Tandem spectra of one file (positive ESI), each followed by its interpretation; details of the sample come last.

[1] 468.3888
468.389 100 C24H54NO7+ (precursor)
283.175 62 C12H27O7+
451.361 16 C24H51O7+ (loss of NH3)
133.086 11
89.061 7
177.112 6
Best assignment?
Tentatively Hexaethylene glycol monododecyl ether, CCCCCCCCCCCCOCCOCCOCCOCCOCCOCCO or a related isomer (C24H50O7, [M+NH4]+). Class: Organooxygen compounds. Estimated probability 0.51. RT = 12.9 min.
Possible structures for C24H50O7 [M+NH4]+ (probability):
- Hexaethylene glycol monododecyl ether, CCCCCCCCCCCCOCCOCCOCCOCCOCCOCCO: 0.27
- CCCCCCCCCCC(C)OCCOCCOCCOCCOCCOCCO (in silico): 0.04
- CCCCCCCC(CCCC)OCCOCCOCCOCCOCCOCCO: 0.03
- other: 0.66

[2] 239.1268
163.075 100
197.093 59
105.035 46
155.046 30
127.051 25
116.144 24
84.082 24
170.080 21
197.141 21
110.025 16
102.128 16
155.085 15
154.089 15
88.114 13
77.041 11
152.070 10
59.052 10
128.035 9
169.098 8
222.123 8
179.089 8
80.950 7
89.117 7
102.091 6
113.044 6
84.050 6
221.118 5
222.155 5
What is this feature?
Low-mass fragments fit 102.128 C6H16N+, 84.082 C5H10N+. Possible markers: 84.082 (lysine or pipecolate immonium). RT = 13.1 min

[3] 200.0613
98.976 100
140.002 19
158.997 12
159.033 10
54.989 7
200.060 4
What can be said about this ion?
Probably not a sample metabolite as such: calcium adduct ion, CaC7H14NO3+. Estimated probability 0.58. RT = 13.2 min

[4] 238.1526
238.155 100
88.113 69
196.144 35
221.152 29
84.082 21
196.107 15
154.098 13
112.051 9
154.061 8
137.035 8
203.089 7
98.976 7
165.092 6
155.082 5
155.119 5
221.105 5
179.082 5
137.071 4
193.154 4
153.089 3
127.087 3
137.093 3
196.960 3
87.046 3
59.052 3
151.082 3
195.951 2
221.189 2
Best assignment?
Low-mass fragments fit 155.119 C8H15N2O+. RT = 13.2 min

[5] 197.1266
197.128 100 C10H17N2O2+ (precursor)
113.036 40 C4H5N2O2+ (loss of C6H12)
155.082 39 C7H11N2O2+ (loss of C3H6)
155.980 29
113.951 22
88.113 20 C5H14N+
114.953 12
141.091 11 C8H13O2+ (loss of C2H4N2)
154.975 10
155.118 9 C8H15N2O+ (loss of C2H2O)
179.113 6
137.108 6 C8H13N2+ (loss of C2H4O2)
80.950 6
57.073 5
95.088 4
74.099 4
113.072 4 C5H9N2O+ (loss of C5H8O)
112.051 4
155.047 4
152.068 3
71.941 2
105.077 2
137.100 2
137.034 2
133.101 2
79.056 2
154.097 2
69.963 2
Identity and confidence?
Likely formula C10H16N2O2 ([M+H]+, ion C10H17N2O2+). Estimated probability 0.85. RT = 13.7 min

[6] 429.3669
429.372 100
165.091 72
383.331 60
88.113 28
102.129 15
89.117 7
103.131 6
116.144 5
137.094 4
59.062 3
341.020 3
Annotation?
Low-mass fragments fit 116.144 C7H18N+, 102.129 C6H16N+, 88.113 C5H14N+. RT = 14.0 min

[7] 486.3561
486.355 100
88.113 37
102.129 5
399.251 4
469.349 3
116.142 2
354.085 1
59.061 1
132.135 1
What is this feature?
Low-mass fragments fit 88.113 C5H14N+. Formula candidates: C30H48NO4+, score 0.23. RT = 15.1 min

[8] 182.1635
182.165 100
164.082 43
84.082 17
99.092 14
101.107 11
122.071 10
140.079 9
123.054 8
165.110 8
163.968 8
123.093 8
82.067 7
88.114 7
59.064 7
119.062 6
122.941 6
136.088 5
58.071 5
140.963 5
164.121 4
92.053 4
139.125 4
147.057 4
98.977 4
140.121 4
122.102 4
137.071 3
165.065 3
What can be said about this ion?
Low-mass fragments fit 101.107 C5H13N2+. RT = 15.6 min

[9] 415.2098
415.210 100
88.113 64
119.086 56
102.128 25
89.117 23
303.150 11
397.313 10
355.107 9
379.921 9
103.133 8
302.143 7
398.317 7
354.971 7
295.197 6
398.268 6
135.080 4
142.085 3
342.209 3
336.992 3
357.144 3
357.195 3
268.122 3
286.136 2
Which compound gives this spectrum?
Low-mass fragments fit 119.086 C9H11+, 102.128 C6H16N+, 88.113 C5H14N+. RT = 16.1 min

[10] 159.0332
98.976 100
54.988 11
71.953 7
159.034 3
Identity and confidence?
Likely inorganic or metal-containing ion. Estimated probability 0.80. RT = 18.6 min

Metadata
Organism or sample type: Homo sapiens
Clinical group: control (non-SIDS death)
Material: postmortem serum
Method: positive mode
Data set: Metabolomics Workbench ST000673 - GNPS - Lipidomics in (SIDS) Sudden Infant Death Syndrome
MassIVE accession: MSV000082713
